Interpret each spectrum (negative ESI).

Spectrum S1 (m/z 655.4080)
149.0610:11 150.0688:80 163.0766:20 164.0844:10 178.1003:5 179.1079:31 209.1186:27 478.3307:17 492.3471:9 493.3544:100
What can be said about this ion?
Mass differences fit C6H10O5 to 493.3544. Ranked ion formulas (unconfirmed): C35H59O11- (score 0.15, explains 94%). CE 27.5.

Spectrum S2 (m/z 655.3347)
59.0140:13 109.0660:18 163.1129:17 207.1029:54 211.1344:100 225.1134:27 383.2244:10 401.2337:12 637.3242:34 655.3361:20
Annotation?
C33H51O13-; most likely C33H52O13 as [M-H]-. No structure assigned. CE 27.5.
Annotated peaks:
  59.0140: C2H3O2-
  109.0660: C7H9O-
  163.1129: C11H15O-
  207.1029: C12H15O3-
  211.1344: C12H19O3-
  225.1134: C12H17O4-
  383.2244: C24H31O4-
  401.2337: C24H33O5-
  637.3242: C33H49O12- (H2O lost)
  655.3361: C33H51O13- precursor

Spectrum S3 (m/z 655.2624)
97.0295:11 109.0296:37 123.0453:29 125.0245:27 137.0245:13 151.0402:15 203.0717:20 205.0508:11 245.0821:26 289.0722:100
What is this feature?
Small ions: 125.0245 C6H5O3-, 123.0453 C7H7O2-, 109.0296 C6H5O2-, 97.0295 C5H5O2-. Ranked ion formulas (unconfirmed): C31H43O15- (score 0.40, explains 100%). CE 27.5.

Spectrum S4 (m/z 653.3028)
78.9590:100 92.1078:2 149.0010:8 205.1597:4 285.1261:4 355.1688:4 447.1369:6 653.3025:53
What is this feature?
Best ion formula, uncertain: C33H51O9P2-. CE 27.5.
Annotated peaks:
  78.9590: O3P-
  149.0010: C4H6O4P-
  355.1688: C18H28O5P-
  653.3025: C33H51O9P2- precursor

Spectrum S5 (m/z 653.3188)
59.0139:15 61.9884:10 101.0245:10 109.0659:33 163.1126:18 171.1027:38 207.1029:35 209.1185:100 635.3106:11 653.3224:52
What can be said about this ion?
Mass differences fit H2O to 635.3106. Small ions: 171.1027 C9H15O3-, 109.0659 C7H9O-, 101.0245 C4H5O3-, 59.0139 C2H3O2-. Ranked ion formulas (unconfirmed): C34H45N4O9- (score 0.18, explains 79%). CE 27.5.

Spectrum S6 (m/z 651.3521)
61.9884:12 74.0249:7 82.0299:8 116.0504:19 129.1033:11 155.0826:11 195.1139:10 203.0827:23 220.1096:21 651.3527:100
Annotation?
Small ions: 155.0826 C7H11N2O2-, 129.1033 C6H13N2O-, 116.0504 C8H6N-, 82.0299 C4H4NO-, 74.0249 C2H4NO2-. Possible markers: 74.0249 (glycinate). CE 27.5.

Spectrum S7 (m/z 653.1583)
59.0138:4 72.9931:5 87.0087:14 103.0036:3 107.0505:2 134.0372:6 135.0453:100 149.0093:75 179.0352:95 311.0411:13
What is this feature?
Ranked ion formulas (unconfirmed): C25H33O20- (score 0.63, explains 100%); C36H30O10P- (score 0.17, explains 100%); C26H29N4O16- (score 0.12, explains 100%). Top candidate: [M-H]- of C25H34O20. Assuming C25H33O20-: peaks explained: 311.0411 C13H11O9-, 179.0352 C9H7O4-, 149.0093 C4H5O6-, 135.0453 C8H7O2-, 87.0087 C3H3O3-, 72.9931 C2HO3-, 59.0138 C2H3O2-. CE 27.5.

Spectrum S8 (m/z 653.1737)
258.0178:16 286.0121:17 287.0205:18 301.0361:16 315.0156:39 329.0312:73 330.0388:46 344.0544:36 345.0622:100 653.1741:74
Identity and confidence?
Tentatively COc1cc(-c2oc3cc(O)cc(O)c3c(=O)c2OC2OC(COC3OC(C)C(O)C(O)C3O)C(O)C(O)C2O)cc(OC)c1O or a related isomer (C29H34O17, [M-H]-). Class: Flavonoids. CE 27.5.
Annotated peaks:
  301.0361: C15H9O7-
  329.0312: C16H9O8-
  330.0388: C16H10O8-•
  344.0544: C17H12O8-•
  345.0622: C17H13O8-
  653.1741: C29H33O17- precursor
Chance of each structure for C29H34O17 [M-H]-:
  COc1cc(-c2oc3cc(O)cc(O)c3c(=O)c2OC2OC(COC3OC(C)C(O)C(O)C3O)C(O)C(O)C2O)cc(OC)c1O, p=0.28
  something else, p=0.72

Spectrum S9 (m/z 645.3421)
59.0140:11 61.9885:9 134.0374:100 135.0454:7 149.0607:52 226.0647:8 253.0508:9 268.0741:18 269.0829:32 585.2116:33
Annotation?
Best ion formula, uncertain: C39H49O8-. CE 27.5.
Annotated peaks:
  59.0140: C2H3O2-
  134.0374: C8H6O2-•
  135.0454: C8H7O2-
  149.0607: C9H9O2-
  253.0508: C15H9O4-
  268.0741: C16H12O4-•
  269.0829: C16H13O4-

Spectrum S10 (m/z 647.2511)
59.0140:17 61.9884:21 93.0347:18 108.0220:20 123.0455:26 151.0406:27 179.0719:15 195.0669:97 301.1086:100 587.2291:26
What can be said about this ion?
Mass differences fit C2H4O2 to 587.2291. Small ions: 123.0455 C7H7O2-, 93.0347 C6H5O-, 59.0140 C2H3O2-. Possible markers: 93.0347 (phenolate). Ranked ion formulas (unconfirmed): C36H39O11- (score 0.19, explains 89%). CE 27.5.

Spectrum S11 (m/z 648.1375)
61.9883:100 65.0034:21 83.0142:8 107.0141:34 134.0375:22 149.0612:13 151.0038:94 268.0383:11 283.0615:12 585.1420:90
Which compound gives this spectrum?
Small ions: 83.0142 C4H3O2-. Ranked ion formulas (unconfirmed): C32H26NO14- (score 0.30, explains 100%). CE 27.5.

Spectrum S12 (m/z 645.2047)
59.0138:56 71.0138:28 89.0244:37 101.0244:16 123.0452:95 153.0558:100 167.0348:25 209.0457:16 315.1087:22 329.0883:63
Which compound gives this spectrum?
Best ion formula, uncertain: C28H37O17-. CE 27.5.
Annotated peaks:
  59.0138: C2H3O2-
  71.0138: C3H3O2-
  89.0244: C3H5O3-
  101.0244: C4H5O3-
  123.0452: C7H7O2-
  153.0558: C8H9O3-
  167.0348: C8H7O4-
  209.0457: C10H9O5-
  315.1087: C14H19O8-
  329.0883: C14H17O9-

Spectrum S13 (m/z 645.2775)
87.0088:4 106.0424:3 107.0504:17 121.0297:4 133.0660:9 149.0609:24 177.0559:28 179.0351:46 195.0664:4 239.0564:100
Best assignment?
Ranked ion formulas (unconfirmed): C30H45O15- (score 0.59, explains 100%). Top candidate: [M-H]- of C30H46O15. Assuming C30H45O15-: assigned ions: 239.0564 C11H11O6-, 179.0351 C9H7O4-, 177.0559 C10H9O3-, 149.0609 C9H9O2-, 133.0660 C9H9O-, 107.0504 C7H7O-, 87.0088 C3H3O3-. CE 27.5.

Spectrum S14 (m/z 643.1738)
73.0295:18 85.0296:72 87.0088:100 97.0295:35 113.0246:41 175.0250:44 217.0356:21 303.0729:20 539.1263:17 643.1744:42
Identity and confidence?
Tentatively CC1OC(O)C(OC2OC(C(=O)O)C(OC3OC(C)C(O)C(O)C3OC3OC(C(=O)O)=CC(O)C3O)C(O)C2O)C(O)C1O or a related isomer (C24H36O20, [M-H]-). Class: Organooxygen compounds. CE 27.5.
Annotated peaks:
  73.0295: C3H5O2-
  85.0296: C4H5O2-
  87.0088: C3H3O3-
  97.0295: C5H5O2-
  113.0246: C5H5O3-
  175.0250: C6H7O6-
  217.0356: C8H9O7-
  303.0729: C12H15O9-
  539.1263: C20H27O17-
  643.1744: C24H35O20- precursor
Chance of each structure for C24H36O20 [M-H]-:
  CC1OC(O)C(OC2OC(C(=O)O)C(OC3OC(C)C(O)C(O)C3OC3OC(C(=O)O)=CC(O)C3O)C(O)C2O)C(O)C1O, p=0.34
  something else, p=0.66

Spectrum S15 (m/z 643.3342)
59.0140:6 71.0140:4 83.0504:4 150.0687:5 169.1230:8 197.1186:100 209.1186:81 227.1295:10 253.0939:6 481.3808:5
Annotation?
C32H51O13-; most likely C32H52O13 as [M-H]-. No structure assigned. CE 27.5.
Annotated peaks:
  59.0140: C2H3O2-
  71.0140: C3H3O2-
  83.0504: C5H7O-
  169.1230: C10H17O2-
  197.1186: C11H17O3-
  209.1186: C12H17O3-
  227.1295: C12H19O4-
  253.0939: C9H17O8-

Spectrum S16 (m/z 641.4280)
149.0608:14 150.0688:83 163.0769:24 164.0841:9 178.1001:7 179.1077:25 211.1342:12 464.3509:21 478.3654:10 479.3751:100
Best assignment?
Best ion formula, uncertain: C35H61O10-. CE 27.5.
Annotated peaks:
  149.0608: C9H9O2-
  150.0688: C9H10O2-•
  163.0769: C10H11O2-
  179.1077: C11H15O2-
  211.1342: C12H19O3-
  464.3509: C28H48O5-•
  478.3654: C29H50O5-•
  479.3751: C29H51O5-

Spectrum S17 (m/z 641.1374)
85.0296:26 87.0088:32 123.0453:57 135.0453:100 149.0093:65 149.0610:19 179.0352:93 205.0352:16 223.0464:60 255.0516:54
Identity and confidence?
Ranked ion formulas (unconfirmed): C27H29O18- (score 0.67, explains 100%). Top candidate: [M-H]- of C27H30O18. Assuming C27H29O18-: assigned ions: 255.0516 C11H11O7-, 223.0464 C7H11O8-, 205.0352 C7H9O7-, 179.0352 C9H7O4-, 149.0610 C9H9O2-, 149.0093 C4H5O6-, 135.0453 C8H7O2-, 123.0453 C7H7O2-, 87.0088 C3H3O3-, 85.0296 C4H5O2-. CE 27.5.

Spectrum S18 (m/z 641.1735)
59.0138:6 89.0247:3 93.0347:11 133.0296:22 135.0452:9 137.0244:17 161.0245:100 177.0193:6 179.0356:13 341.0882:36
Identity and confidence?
C28H33O17-; most likely C28H34O17 as [M-H]-. No structure assigned. CE 27.5.
Annotated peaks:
  59.0138: C2H3O2-
  93.0347: C6H5O-
  133.0296: C8H5O2-
  135.0452: C8H7O2-
  137.0244: C7H5O3-
  161.0245: C9H5O3-
  177.0193: C9H5O4-
  179.0356: C9H7O4-
  341.0882: C15H17O9-

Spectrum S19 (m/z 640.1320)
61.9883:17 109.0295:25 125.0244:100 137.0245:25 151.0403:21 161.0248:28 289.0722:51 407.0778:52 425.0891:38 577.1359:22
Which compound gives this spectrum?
Best ion formula, uncertain: C30H26NO15-. CE 27.5.
Annotated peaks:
  109.0295: C6H5O2-
  125.0244: C6H5O3-
  137.0245: C7H5O3-
  151.0403: C8H7O3-
  161.0248: C9H5O3-
  289.0722: C15H13O6-
  407.0778: C22H15O8-
  425.0891: C22H17O9-

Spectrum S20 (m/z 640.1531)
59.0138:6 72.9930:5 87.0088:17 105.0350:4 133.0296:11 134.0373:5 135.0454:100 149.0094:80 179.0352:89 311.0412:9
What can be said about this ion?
Ranked ion formulas (unconfirmed): C27H30NO17- (score 0.63, explains 97%). Top candidate: [M-H]- of C27H31NO17. Assuming C27H30NO17-: fragments: 311.0412 C13H11O9-, 179.0352 C9H7O4-, 149.0094 C4H5O6-, 135.0454 C8H7O2-, 133.0296 C8H5O2-, 105.0350 C7H5O-, 87.0088 C3H3O3-, 72.9930 C2HO3-, 59.0138 C2H3O2-. CE 27.5.

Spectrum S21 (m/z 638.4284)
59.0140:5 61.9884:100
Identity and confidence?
Small ions: 59.0140 C2H3O2-. Ranked ion formulas (unconfirmed): C35H60NO9- (score 0.54, explains 82%). CE 27.5.

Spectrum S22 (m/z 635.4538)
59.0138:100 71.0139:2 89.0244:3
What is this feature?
Small ions: 59.0138 C2H3O2-. Ranked ion formulas (unconfirmed): C37H63O8- (score 0.67, explains 100%). Top candidate: [M-H]- of C37H64O8. CE 27.5.

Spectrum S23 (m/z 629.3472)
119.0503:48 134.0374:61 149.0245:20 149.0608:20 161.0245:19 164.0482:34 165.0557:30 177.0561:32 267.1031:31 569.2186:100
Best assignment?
Unassigned. CE 27.5.

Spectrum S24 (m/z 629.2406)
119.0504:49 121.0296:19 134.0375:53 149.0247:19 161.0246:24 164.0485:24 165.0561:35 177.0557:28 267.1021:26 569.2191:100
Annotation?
Mass differences fit C2H4O2 to 569.2191. Ranked ion formulas (unconfirmed): C36H37O10- (score 0.19, explains 97%). CE 27.5.

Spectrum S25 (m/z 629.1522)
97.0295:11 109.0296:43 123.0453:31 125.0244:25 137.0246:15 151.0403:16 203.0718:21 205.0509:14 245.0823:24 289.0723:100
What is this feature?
Ranked ion formulas (unconfirmed): C30H29O15- (score 0.58, explains 100%). Top candidate: [M-H]- of C30H30O15. Assuming C30H29O15-: assigned ions: 289.0723 C15H13O6-, 245.0823 C14H13O4-, 205.0509 C11H9O4-, 203.0718 C12H11O3-, 151.0403 C8H7O3-, 137.0246 C7H5O3-, 125.0244 C6H5O3-, 123.0453 C7H7O2-, 109.0296 C6H5O2-, 97.0295 C5H5O2-. CE 27.5.

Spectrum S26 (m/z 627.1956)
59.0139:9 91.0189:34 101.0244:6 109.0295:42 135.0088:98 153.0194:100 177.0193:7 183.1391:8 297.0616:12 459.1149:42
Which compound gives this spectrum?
Tentatively O=C(OCc1ccccc1)c1c(OC2OC(CO)C(O)C(O)C2O)cccc1OC1OC(CO)C(O)C(O)C1O or a related isomer (C26H32O14, [M+CH3COO]-). Class: Organooxygen compounds. CE 27.5.
Annotated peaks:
  59.0139: C2H3O2-
  101.0244: C4H5O3-
  109.0295: C6H5O2-
  153.0194: C7H5O4-
  177.0193: C9H5O4-
  183.1391: C11H19O2-
  297.0616: C13H13O8-
  459.1149: C19H23O13-
Chance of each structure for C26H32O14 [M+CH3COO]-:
  O=C(OCc1ccccc1)c1c(OC2OC(CO)C(O)C(O)C2O)cccc1OC1OC(CO)C(O)C(O)C1O, p=0.38
  something else, p=0.62

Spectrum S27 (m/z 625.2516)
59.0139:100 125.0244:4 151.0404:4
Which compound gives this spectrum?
Best ion formula, uncertain: C30H41O14-. CE 27.5.
Annotated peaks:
  59.0139: C2H3O2-
  125.0244: C6H5O3-
  151.0404: C8H7O3-

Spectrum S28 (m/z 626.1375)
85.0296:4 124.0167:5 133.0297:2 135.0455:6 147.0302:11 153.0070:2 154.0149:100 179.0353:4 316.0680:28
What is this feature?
Ranked ion formulas (unconfirmed): C26H28NO17- (score 0.63, explains 100%). Top candidate: [M-H]- of C26H29NO17. Assuming C26H28NO17-: fragments: 316.0680 C12H14NO9-, 179.0353 C9H7O4-, 154.0149 C6H4NO4-, 147.0302 C5H7O5-, 135.0455 C8H7O2-. CE 27.5.

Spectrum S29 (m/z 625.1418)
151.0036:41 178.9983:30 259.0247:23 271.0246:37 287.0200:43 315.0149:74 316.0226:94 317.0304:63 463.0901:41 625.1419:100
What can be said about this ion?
Tentatively CC1OC(OC2C(O)C(CO)OC(Oc3c(-c4cc(O)c(O)c(O)c4)oc4cc(O)cc(O)c4c3=O)C2O)C(O)C(O)C1O or a related isomer (C27H30O17, [M-H]-). Class: Flavonoids. CE 27.5.
Annotated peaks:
  259.0247: C13H7O6-
  316.0226: C15H8O8-•
  317.0304: C15H9O8-
  463.0901: C21H19O12-
  625.1419: C27H29O17- precursor

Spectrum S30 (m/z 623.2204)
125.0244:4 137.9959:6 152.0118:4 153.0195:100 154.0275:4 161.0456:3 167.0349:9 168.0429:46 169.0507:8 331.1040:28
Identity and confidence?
Ranked ion formulas (unconfirmed): C26H39O17- (score 0.70, explains 100%). Assuming C26H39O17-: main product ions: 331.1040 C14H19O9-, 169.0507 C8H9O4-, 167.0349 C8H7O4-, 153.0195 C7H5O4-. CE 27.5.

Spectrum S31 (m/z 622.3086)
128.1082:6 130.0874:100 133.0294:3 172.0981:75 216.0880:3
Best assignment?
Ranked ion formulas (unconfirmed): C28H48NO14- (score 0.78, explains 100%). Assuming C28H48NO14-: main product ions: 172.0981 C8H14NO3-, 130.0874 C6H12NO2-, 128.1082 C7H14NO-. CE 27.5.

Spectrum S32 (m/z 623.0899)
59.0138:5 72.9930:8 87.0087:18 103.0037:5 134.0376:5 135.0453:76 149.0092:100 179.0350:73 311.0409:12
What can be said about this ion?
Ranked ion formulas (unconfirmed): C26H23O18- (score 0.72, explains 100%); C18H29N2O18P2- (score 0.22, explains 100%). Top candidate: [M-H]- of C26H24O18. Assuming C26H23O18-: peaks explained: 311.0409 C13H11O9-, 179.0350 C9H7O4-, 149.0092 C4H5O6-, 135.0453 C8H7O2-, 103.0037 C3H3O4-, 87.0087 C3H3O3-, 72.9930 C2HO3-, 59.0138 C2H3O2-. CE 27.5.

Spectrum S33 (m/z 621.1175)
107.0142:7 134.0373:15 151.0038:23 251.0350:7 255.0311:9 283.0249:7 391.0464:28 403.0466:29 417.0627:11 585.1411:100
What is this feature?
Best ion formula, uncertain: C32H26ClO11-. CE 27.5.
Annotated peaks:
  134.0373: C8H6O2-•
  391.0464: C21H11O8-
  417.0627: C23H13O8-
  585.1411: C32H25O11- (HCl lost)

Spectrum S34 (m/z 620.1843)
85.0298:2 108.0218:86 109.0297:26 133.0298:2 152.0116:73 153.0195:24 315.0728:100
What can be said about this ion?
Small ions: 109.0297 C6H5O2-. Ranked ion formulas (unconfirmed): C25H34NO17- (score 0.41, explains 100%). CE 27.5.

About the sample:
Source given for the study: Cercis glabra
MS platform: Q Exactive
Study: Reference metabolome of Cercis glabra, several tissues, redundant spectra removed
